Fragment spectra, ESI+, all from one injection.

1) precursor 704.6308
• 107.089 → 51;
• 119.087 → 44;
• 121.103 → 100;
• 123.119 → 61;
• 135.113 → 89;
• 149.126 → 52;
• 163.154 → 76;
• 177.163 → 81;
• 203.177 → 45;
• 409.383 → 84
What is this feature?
Ion formula probably C48H82NO2+. This scan alone may not settle the call. Some main peaks are unassigned, so the spectrum may be mixed. Elutes at 451 s. Energy setting: 20.

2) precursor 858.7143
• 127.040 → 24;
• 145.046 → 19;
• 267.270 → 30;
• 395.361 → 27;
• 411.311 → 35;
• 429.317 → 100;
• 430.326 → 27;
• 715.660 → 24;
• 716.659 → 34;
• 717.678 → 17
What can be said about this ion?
Ion formula C53H96NO7+; adduct and structure open. This scan alone may not settle the call. (p = 0.94). Elutes at 390 s. Energy setting: 20.
Annotated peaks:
- 717.678: C47H89O4+ loss of C6H7NO3
- 716.659: C46H86NO4+ loss of C7H10O3
- 715.660: C47H87O4+ loss of C6H9NO3
- 411.311: C24H43O5+
- 267.270: C18H35O+
- 127.040: C6H7O3+

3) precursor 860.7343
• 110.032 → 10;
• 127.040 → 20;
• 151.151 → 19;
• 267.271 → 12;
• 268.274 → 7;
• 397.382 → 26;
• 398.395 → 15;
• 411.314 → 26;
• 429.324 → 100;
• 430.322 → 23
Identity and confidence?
Ion formula probably C53H98NO7+. Class: Steroids and steroid derivatives. (p = 0.81). Elutes at 396 s. Energy setting: 20.
Annotated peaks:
- 398.395: C25H52NO2+
- 397.382: C29H49+
- 127.040: C6H7O3+

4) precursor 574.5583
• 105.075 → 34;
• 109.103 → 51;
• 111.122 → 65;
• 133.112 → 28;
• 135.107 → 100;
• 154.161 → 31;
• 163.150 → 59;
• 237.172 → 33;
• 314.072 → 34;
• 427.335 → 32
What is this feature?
Ion formula probably C38H72NO2+. This scan alone may not settle the call. Some main peaks are unassigned, so the spectrum may be mixed. Elutes at 412 s. Energy setting: 20.

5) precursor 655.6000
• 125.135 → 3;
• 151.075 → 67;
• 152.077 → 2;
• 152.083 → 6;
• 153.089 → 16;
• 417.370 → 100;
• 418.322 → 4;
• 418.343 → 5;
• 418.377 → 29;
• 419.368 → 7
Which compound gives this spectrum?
Tentatively CCCCCCCCCCCCCCCC(=O)Oc1cc2c(c(C)c1C)OC(C)(CCCC(C)CCCC(C)CCCC(C)C)CC2 or a related isomer (C44H78O3, [M+H]+). (p = 0.51). Elutes at 501 s. Energy setting: 20.
Structure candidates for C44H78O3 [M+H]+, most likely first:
- CCCCCCCCCCCCCCCC(=O)Oc1cc2c(c(C)c1C)OC(C)(CCCC(C)CCCC(C)CCCC(C)C)CC2: 0.28
- CCCCCCCCCCCCCCCC(=O)Oc1cc2c(c(C)c1C)OC(C)C(CCCC(C)CCCC(C)CCCC(C)C)C2: 0.18
- CCCCCCCCCCCCCCCCC1(C)CCc2cc(OC(=O)CCCCCCCCCCCCCCC)c(C)c(C)c2O1 (in silico): 0.04
- CCCCCCCCCCCCCCCC(=O)Oc1cc(C)c2c(c1C)CCC(C)(CCCC(C)CCCC(C)CCCC(C)C)O2 (in silico): 0.03
- other: 0.47
Annotated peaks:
- 417.370: C28H49O2+
- 151.075: C9H11O2+

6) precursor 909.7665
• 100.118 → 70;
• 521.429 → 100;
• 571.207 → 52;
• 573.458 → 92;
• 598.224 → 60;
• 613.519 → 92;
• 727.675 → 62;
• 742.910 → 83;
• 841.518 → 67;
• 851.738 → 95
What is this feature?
Ion formula C57H101N2O6+; adduct and structure open. This ion alone may not settle the call. Elutes at 459 s. Energy setting: 20.

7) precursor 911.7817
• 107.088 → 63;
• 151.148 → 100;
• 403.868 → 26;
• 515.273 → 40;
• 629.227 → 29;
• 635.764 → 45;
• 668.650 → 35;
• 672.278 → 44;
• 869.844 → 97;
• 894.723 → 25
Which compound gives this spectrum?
Ion formula C57H103N2O6+; adduct and structure open. This ion alone may not settle the call. Some main peaks are unassigned, so the spectrum may be mixed. Elutes at 476 s. Energy setting: 20.

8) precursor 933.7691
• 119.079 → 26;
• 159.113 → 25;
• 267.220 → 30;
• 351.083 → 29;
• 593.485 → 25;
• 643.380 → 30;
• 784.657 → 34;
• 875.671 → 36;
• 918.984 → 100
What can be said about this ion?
Ion formula probably C59H101N2O6+. This ion alone may not settle the call. Elutes at 445 s. Energy setting: 20.

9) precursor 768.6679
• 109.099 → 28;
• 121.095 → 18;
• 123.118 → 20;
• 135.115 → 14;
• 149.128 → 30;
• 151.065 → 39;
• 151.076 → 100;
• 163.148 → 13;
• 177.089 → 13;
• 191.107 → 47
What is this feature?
C53H86NO2+; most likely C53H82O2 as [M+NH4]+. No structure assigned. Class: Prenol lipids. (p = 0.87). Elutes at 427 s. Energy setting: 20.
Structure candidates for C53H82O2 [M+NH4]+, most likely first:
- plastochromanol 8, CC(C)=CCCC(C)=CCCC(C)=CCCC(C)=CCCC(C)=CCCC(C)=CCCC(C)=CCCC(C)=CCCC1(C)CCc2cc(O)c(C)c(C)c2O1: 0.14
- plastoquinol-9, CC(C)=CCCC(C)=CCCC(C)=CCCC(C)=CCCC(C)=CCCC(C)=CCCC(C)=CCCC(C)=CCCC(C)=CCc1cc(O)c(C)c(C)c1O: 0.12
- other: 0.74
Annotated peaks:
- 191.107: C12H15O2+
- 177.089: C11H13O2+
- 163.148: C12H19+
- 151.076: C9H11O2+
- 135.115: C10H15+
- 123.118: C9H15+

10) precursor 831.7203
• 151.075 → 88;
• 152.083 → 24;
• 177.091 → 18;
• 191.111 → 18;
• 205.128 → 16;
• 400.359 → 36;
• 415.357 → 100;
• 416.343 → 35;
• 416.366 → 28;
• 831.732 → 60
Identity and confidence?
Ion formula probably C56H95O4+. This scan alone may not settle the call. (p = 0.77). Elutes at 557 s. Energy setting: 20.
Annotated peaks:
- 831.732: C56H95O4+ (precursor)
- 415.357: C28H47O2+
- 177.091: C11H13O2+
- 151.075: C9H11O2+

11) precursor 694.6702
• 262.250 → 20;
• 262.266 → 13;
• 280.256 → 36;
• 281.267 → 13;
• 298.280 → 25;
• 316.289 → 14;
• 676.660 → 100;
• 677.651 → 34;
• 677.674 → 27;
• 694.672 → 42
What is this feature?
Ion formula probably C44H88NO4+. (p = 0.63). Elutes at 385 s. Energy setting: 20.
Annotated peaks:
- 694.672: C44H88NO4+ (precursor)
- 677.651: C44H85O4+ loss of NH3
- 676.660: C44H86NO3+ loss of H2O
- 262.250: C18H32N+

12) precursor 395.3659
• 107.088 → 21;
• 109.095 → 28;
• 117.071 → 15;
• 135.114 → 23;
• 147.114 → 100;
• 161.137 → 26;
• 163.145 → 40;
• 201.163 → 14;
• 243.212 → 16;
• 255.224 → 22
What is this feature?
Ion formula C29H47+; adduct and structure open. May be an in-source fragment. Some main peaks are unassigned, so the spectrum may be mixed. Elutes at 523 s. Energy setting: 20.

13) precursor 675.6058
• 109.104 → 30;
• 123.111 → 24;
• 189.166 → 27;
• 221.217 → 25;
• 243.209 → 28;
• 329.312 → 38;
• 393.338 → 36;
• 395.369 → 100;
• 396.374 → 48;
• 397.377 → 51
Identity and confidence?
Ion formula C47H79O2+; adduct and structure open. This ion alone may not settle the call. Some main peaks are unassigned, so the spectrum may be mixed. Elutes at 533 s. Energy setting: 20.

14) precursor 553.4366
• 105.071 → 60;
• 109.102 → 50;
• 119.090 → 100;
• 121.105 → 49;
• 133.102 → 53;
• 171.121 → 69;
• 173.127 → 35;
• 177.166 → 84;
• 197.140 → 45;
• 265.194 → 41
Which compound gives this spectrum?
Ion formula C40H57O+; adduct and structure open. This scan alone may not settle the call. Some main peaks are unassigned, so the spectrum may be mixed. Elutes at 386 s. Energy setting: 20.

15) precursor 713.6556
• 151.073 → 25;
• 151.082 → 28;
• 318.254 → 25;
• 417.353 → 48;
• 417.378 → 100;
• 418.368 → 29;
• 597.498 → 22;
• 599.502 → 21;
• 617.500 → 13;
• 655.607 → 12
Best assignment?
Ion formula C46H85N2O3+; adduct and structure open. This ion alone may not settle the call. Some main peaks are unassigned, so the spectrum may be mixed. Elutes at 500 s. Energy setting: 20.

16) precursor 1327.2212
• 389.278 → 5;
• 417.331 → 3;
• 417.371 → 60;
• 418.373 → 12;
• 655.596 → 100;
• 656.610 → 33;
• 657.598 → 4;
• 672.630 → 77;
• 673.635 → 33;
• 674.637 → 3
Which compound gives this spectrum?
Ion formula C88H160NO6+; adduct and structure open. This ion alone may not settle the call. Some main peaks are unassigned, so the spectrum may be mixed. Elutes at 499 s. Energy setting: 20.

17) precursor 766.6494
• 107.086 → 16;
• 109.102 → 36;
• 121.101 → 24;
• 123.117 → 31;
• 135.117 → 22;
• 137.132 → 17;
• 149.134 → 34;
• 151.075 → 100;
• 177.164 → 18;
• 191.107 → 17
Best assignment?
C53H84NO2+; most likely C53H80O2 as [M+NH4]+. No structure assigned. (p = 0.84). Elutes at 470 s. Energy setting: 20.
Structure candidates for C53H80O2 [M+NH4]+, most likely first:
- Plastoquinone, CC(C)=CCCC(C)=CCCC(C)=CCCC(C)=CCCC(C)=CCCC(C)=CCCC(C)=CCCC(C)=CCCC(C)=CCC1=CC(=O)C(C)=C(C)C1=O: 0.46
- CC(C)=CCCC(C)=CCCC(C)=CCCC(C)=CCCC(C)=CCCC=C(C)CCC(C)=CCCC(C)=CCCC(C)=CCC1=CC(=O)C(C)=C(C)C1=O: 0.04
- other: 0.50
Annotated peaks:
- 191.107: C12H15O2+
- 177.164: C13H21+
- 151.075: C9H11O2+
- 149.134: C11H17+
- 137.132: C10H17+
- 135.117: C10H15+
- 123.117: C9H15+
- 121.101: C9H13+
- 109.102: C8H13+
- 107.086: C8H11+

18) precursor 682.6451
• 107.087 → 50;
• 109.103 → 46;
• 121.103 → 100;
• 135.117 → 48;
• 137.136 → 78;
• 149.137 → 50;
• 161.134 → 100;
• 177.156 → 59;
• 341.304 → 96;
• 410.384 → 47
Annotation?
Ion formula probably C46H84NO2+. Some main peaks are unassigned, so the spectrum may be mixed. Elutes at 488 s. Energy setting: 20.

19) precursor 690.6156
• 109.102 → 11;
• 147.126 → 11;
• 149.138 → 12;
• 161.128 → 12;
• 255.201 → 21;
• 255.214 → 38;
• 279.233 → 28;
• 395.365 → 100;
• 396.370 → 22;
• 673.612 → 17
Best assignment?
Ion formula C47H80NO2+; adduct and structure open. This scan alone may not settle the call. (p = 0.97). Elutes at 522 s. Energy setting: 20.
Annotated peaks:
- 395.365: C29H47+
- 279.233: C18H31O2+
- 109.102: C8H13+

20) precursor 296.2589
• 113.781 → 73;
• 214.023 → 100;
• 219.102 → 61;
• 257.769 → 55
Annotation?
Ion formula probably C18H34NO2+. Some main peaks are unassigned, so the spectrum may be mixed. Elutes at 413 s. Energy setting: 20.

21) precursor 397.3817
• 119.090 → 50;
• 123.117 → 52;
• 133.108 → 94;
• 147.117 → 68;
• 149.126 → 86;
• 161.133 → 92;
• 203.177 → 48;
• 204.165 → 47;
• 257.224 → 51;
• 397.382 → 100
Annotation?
Ion formula C29H49+; adduct and structure open. May be an in-source fragment. Some main peaks are unassigned, so the spectrum may be mixed. Elutes at 532 s. Energy setting: 20.

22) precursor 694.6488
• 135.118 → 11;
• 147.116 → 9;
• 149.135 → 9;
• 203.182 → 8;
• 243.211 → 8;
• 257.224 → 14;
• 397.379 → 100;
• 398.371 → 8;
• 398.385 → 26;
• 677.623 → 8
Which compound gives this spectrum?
Likely SE 29:1/18:2, CCCCCC=CCC=CCCCCCCCC(=O)OC1CCC2(C)C(=CCC3C2CCC2(C)C(C(C)CCC(CC)C(C)C)CCC32)C1 or a close isomer (C47H80O2, [M+NH4]+). (p = 0.75). Elutes at 559 s. Energy setting: 20.
Structure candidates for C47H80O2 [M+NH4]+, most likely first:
- SE 29:1/18:2, CCCCCC=CCC=CCCCCCCCC(=O)OC1CCC2(C)C(=CCC3C2CCC2(C)C(C(C)CCC(CC)C(C)C)CCC32)C1: 0.20
- CCCCCCC=CC=CCCCCCCCC(=O)OC1CCC2(C)C(=CCC3C2CCC2(C)C(C(C)CCC(CC)C(C)C)CCC32)C1: 0.14
- CC=C(CCC(C)C1CCC2C3CC=C4CC(OC(=O)CCCCCCCC=CCCCCCCCC)CCC4(C)C3CCC12C)C(C)C: 0.08
- CCCCCCCCCC=CCCCCCCCC(=O)OC1CCC2(C)C(=CCC3C2CCC2(C)C(C(C)C=CC(C)C(C)C)CCC32)C1: 0.06
- CCCCCC1CC1CC1CC1CCCCCCCC(=O)OC1CCC2(C)C(=CCC3C2CCC2(C)C(C(C)CCCC(C)C)CCC32)C1: 0.05
- other: 0.47
Annotated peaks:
- 677.623: C47H81O2+ loss of NH3
- 397.379: C29H49+
- 257.224: C19H29+
- 243.211: C18H27+
- 147.116: C11H15+
- 135.118: C10H15+

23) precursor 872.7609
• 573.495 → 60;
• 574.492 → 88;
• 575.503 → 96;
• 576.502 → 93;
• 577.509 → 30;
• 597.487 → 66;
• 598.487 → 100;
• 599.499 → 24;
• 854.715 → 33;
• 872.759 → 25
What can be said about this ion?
Ion formula C55H100NO6+; adduct and structure open. Class: Glycerolipids. The selected precursor is its M+2 isotope peak. (p = 0.92). Elutes at 476 s. Energy setting: 20.

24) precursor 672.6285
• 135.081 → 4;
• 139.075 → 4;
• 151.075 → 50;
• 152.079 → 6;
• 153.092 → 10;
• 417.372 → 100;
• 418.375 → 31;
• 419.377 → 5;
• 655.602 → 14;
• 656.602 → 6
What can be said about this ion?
Tentatively CCCCCCCCCCCCCCCC(=O)Oc1cc2c(c(C)c1C)OC(C)(CCCC(C)CCCC(C)CCCC(C)C)CC2 or a related isomer (C44H78O3, [M+NH4]+). (p = 0.52). Elutes at 499 s. Energy setting: 20.
Structure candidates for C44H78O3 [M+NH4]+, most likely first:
- CCCCCCCCCCCCCCCC(=O)Oc1cc2c(c(C)c1C)OC(C)(CCCC(C)CCCC(C)CCCC(C)C)CC2: 0.22
- CCCCCCCCCCCCCCCC(=O)Oc1cc2c(c(C)c1C)OC(C)C(CCCC(C)CCCC(C)CCCC(C)C)C2: 0.07
- CCCCCCCCCCCCCCCCC1(C)CCc2cc(OC(=O)CCCCCCCCCCCCCCC)c(C)c(C)c2O1 (in silico): 0.05
- CCCCCCCCCCCCCCCC(=O)Oc1cc(C)c2c(c1C)CCC(C)(CCCC(C)CCCC(C)CCCC(C)C)O2 (in silico): 0.03
- other: 0.63
Annotated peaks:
- 656.602: C43H78NO3+ loss of CH4
- 655.602: C44H79O3+ loss of NH3
- 417.372: C28H49O2+
- 153.092: C9H13O2+
- 151.075: C9H11O2+

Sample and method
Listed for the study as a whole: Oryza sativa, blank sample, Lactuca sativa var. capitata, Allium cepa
Mass spectrometer: Waters Xevo G2 Q-Tof
Sample: organism: Cucurbita pepo var. melopepo; tissue: pericarp
Data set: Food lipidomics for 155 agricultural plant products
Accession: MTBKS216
